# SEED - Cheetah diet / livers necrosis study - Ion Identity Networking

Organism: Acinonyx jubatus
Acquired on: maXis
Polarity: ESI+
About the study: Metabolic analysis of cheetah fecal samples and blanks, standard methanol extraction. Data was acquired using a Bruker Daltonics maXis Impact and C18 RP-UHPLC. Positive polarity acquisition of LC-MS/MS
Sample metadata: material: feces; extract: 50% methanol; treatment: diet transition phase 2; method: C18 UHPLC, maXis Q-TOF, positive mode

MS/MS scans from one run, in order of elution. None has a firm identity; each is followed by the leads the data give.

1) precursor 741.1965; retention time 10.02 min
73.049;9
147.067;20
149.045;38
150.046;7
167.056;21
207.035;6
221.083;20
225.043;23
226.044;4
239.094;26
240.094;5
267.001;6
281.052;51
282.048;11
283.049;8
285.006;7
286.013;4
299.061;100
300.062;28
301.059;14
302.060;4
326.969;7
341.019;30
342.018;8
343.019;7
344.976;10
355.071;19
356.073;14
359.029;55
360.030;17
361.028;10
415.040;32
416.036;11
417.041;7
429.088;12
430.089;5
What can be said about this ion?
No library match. No formula scored well. Small ions: 167.056 C6H7N4O2+, 147.067 C7H7N4+.

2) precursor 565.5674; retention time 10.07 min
281.295;18 C18H37N2+
282.280;100 C18H36NO+
283.282;18
284.287;2
299.306;22 C18H39N2O+
300.310;5
309.327;17 C20H41N2+
310.311;99 C20H40NO+
311.315;21
312.317;3
327.337;22 C20H43N2O+
328.340;5
565.567;8 C36H73N2O2+ precursor
Which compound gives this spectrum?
[M+H]+ of C36H72N2O2; probably N-[2-(hexadecanoylamino)ethyl]octadecanamide, CCCCCCCCCCCCCCCCCC(=O)NCCNC(=O)CCCCCCCCCCCCCCC or a near isomer. Class: Fatty Acyls.
Structure candidates for C36H72N2O2 [M+H]+, most likely first: 0.73 N-[2-(hexadecanoylamino)ethyl]octadecanamide, CCCCCCCCCCCCCCCCCC(=O)NCCNC(=O)CCCCCCCCCCCCCCC; 0.27 other

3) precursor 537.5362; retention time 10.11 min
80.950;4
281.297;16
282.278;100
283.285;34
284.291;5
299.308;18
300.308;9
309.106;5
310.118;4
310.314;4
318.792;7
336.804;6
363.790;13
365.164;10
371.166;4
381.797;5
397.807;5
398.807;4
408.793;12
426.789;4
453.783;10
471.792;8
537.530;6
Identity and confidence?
[M+H]+ of C34H68N2O2; a weak lead is N-[2-(hexadecanoylamino)ethyl]hexadecanamide, CCCCCCCCCCCCCCCC(=O)NCCNC(=O)CCCCCCCCCCCCCCC or something close to it.

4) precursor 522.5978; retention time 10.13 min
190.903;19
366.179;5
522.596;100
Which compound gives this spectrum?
Tentative composition C36H76N+. A better scan would help confirm this.

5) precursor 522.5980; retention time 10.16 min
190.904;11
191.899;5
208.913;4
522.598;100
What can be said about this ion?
Likely inorganic or metal-containing ion.

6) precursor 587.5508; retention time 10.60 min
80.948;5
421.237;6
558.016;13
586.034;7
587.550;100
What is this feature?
The ion is C36H72N2NaO2+. Another ion of the same compound would help confirm this.

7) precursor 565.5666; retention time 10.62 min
107.086;4
281.297;9
282.280;100 C18H36NO+
283.282;20
299.305;19 C18H39N2O+
300.309;5
309.328;16 C20H41N2+
310.311;78 C20H40NO+
311.315;18
327.336;18 C20H43N2O+
328.342;4
562.405;5
563.375;4
565.566;11 C36H73N2O2+ precursor
Which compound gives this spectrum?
[M+H]+ of C36H72N2O2; probably N-[2-(hexadecanoylamino)ethyl]octadecanamide, CCCCCCCCCCCCCCCCCC(=O)NCCNC(=O)CCCCCCCCCCCCCCC or a near isomer. Class: Fatty Acyls.
Structure candidates for C36H72N2O2 [M+H]+, most likely first: 0.73 N-[2-(hexadecanoylamino)ethyl]octadecanamide, CCCCCCCCCCCCCCCCCC(=O)NCCNC(=O)CCCCCCCCCCCCCCC; 0.27 other

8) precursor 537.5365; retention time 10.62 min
190.867;4
190.907;5
223.064;3
253.043;3
280.861;5
281.294;10
282.279;100 C18H36NO+
283.280;14
299.302;20
300.306;5
319.791;3
336.808;8
363.177;4
363.786;10
365.165;4
381.800;9
397.790;5
408.793;12
426.796;7
453.795;6
471.808;5
What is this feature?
[M+H]+ of C34H68N2O2; a weak lead is N-[2-(hexadecanoylamino)ethyl]hexadecanamide, CCCCCCCCCCCCCCCC(=O)NCCNC(=O)CCCCCCCCCCCCCCC or something close to it. Class: Fatty Acyls.
Structure candidates for C34H68N2O2 [M+H]+, most likely first: 0.63 N-[2-(hexadecanoylamino)ethyl]hexadecanamide, CCCCCCCCCCCCCCCC(=O)NCCNC(=O)CCCCCCCCCCCCCCC; 0.37 other

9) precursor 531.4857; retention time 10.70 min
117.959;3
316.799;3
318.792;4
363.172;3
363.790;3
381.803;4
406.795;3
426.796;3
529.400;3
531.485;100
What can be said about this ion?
The ion is C32H64N2NaO2+. Another ion of the same compound would help confirm this.

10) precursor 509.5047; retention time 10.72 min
225.228;2
226.218;23
227.219;3
243.241;4
253.264;12 C16H33N2+
254.248;92 C16H32NO+
255.250;16
256.248;2
271.274;18 C16H35N2O+
272.277;3
281.294;16 C18H37N2+
282.279;100 C18H36NO+
283.282;16
299.308;13
300.307;5
308.804;1
309.324;4
310.310;14 C20H40NO+
311.318;5
318.784;1
327.339;3
328.345;1
379.813;1
381.802;1
408.779;1
426.797;2
507.327;2
509.504;5 C32H65N2O2+ precursor
Which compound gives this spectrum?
[M+H]+ of C32H64N2O2; a weak lead is N-[2-(tetradecanoylamino)ethyl]hexadecanamide, CCCCCCCCCCCCCCCC(=O)NCCNC(=O)CCCCCCCCCCCCC or something close to it. Class: Fatty Acyls.
Structure candidates for C32H64N2O2 [M+H]+, most likely first: 0.50 N-[2-(tetradecanoylamino)ethyl]hexadecanamide, CCCCCCCCCCCCCCCC(=O)NCCNC(=O)CCCCCCCCCCCCC; 0.50 other

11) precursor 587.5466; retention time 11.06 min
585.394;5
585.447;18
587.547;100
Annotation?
Tentative composition C36H72N2NaO2+. Another ion of the same compound would help confirm this.

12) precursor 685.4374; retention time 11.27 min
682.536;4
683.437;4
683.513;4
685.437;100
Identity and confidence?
The ion is C42H63NaO4P+. Another ion of the same compound would help confirm this.

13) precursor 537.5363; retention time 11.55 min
254.249;1
281.296;17 C18H37N2+
282.280;100 C18H36NO+
283.284;21
284.286;2
299.306;21 C18H39N2O+
300.308;3
537.536;3 C34H69N2O2+ precursor
What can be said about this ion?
[M+H]+ of C34H68N2O2; a weak lead is N-[2-(hexadecanoylamino)ethyl]hexadecanamide, CCCCCCCCCCCCCCCC(=O)NCCNC(=O)CCCCCCCCCCCCCCC or something close to it. Class: Fatty Acyls.
Structure candidates for C34H68N2O2 [M+H]+, most likely first: 0.68 N-[2-(hexadecanoylamino)ethyl]hexadecanamide, CCCCCCCCCCCCCCCC(=O)NCCNC(=O)CCCCCCCCCCCCCCC; 0.32 other

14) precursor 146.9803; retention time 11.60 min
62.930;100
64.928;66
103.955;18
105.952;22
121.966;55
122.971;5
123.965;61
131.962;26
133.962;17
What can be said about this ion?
Likely inorganic or metal-containing ion.

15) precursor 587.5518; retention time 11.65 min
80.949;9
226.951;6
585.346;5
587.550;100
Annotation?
Likely inorganic or metal-containing ion. A better scan would help confirm this.

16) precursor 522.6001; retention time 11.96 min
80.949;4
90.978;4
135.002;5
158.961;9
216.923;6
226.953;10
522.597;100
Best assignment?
Likely inorganic or metal-containing ion.
